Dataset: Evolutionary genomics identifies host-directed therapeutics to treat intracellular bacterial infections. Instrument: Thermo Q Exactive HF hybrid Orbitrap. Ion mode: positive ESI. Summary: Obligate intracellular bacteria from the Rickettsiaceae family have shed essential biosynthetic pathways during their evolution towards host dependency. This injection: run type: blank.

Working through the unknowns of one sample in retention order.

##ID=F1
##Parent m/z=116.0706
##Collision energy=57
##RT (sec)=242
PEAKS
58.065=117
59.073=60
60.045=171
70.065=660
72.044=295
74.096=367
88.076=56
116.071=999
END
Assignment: [M+H]+ of C5H9NO2; a weak lead is Proline, O=C(O)C1CCCN1 or something close to it.
Ranked candidates for C5H9NO2 [M+H]+: Proline, O=C(O)C1CCCN1 (0.37); none of these (0.63)
Peak assignments: 116.071 = precursor; 88.076 = C4H10NO+; 72.044 = C3H6NO+; 70.065 = C4H8N+; 60.045 = C2H6NO+; 58.065 = C3H8N+

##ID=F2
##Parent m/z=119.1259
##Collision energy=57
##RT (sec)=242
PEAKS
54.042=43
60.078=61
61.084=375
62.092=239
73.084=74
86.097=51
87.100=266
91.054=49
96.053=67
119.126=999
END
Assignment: The ion is C6H16NO+. The selected precursor is its M+1 isotope peak.

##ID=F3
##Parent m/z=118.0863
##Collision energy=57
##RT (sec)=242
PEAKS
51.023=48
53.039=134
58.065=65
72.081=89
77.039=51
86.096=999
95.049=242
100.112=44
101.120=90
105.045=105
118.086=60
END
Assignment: The ion is C5H12NO2+. The spectrum may be mixed.

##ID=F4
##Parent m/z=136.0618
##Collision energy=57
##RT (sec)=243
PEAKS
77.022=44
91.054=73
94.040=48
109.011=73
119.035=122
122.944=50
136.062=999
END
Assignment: The ion is C5H6N5+.

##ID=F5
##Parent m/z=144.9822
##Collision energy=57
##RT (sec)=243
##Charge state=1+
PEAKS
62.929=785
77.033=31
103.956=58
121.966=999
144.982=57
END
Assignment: Likely inorganic or metal-containing ion.

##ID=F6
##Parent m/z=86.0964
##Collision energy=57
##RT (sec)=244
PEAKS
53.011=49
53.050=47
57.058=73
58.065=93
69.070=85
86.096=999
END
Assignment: The ion is C5H12N+.
Ranked candidates: 1-ethyl-1-methylaziridin-1-ium, CC[N+]1(C)CC1 as [M]+ (0.30); Piperidine, C1CCNCC1 as [M+H]+ (0.13); 1-ethyl-2-methylaziridine, CCN1CC1C as [M+H]+ (0.09); none of these (0.48)
Peak assignments: 86.096 = precursor; 69.070 = C5H9+; 58.065 = C3H8N+

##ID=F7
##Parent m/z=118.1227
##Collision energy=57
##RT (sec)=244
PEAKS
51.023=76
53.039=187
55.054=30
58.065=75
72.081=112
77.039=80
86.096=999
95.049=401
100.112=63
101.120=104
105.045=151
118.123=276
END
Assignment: Mass differences fit CH4O to 86.096. Fragments with one fitting formula: 100.112 C6H14N+, 86.096 C5H12N+, 72.081 C4H10N+, 58.065 C3H8N+. Often a marker: 86.096 (leucine or isoleucine immonium); isomers are possible. The spectrum may be mixed.

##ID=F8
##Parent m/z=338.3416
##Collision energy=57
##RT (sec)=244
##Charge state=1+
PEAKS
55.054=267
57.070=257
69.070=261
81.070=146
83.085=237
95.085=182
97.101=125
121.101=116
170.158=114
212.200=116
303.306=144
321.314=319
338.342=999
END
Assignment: The ion is C22H44NO+.
Peak assignments: 338.342 = precursor; 121.101 = C9H13+; 97.101 = C7H13+; 95.085 = C7H11+; 83.085 = C6H11+; 81.070 = C6H9+; 69.070 = C5H9+; 57.070 = C4H9+; 55.054 = C4H7+
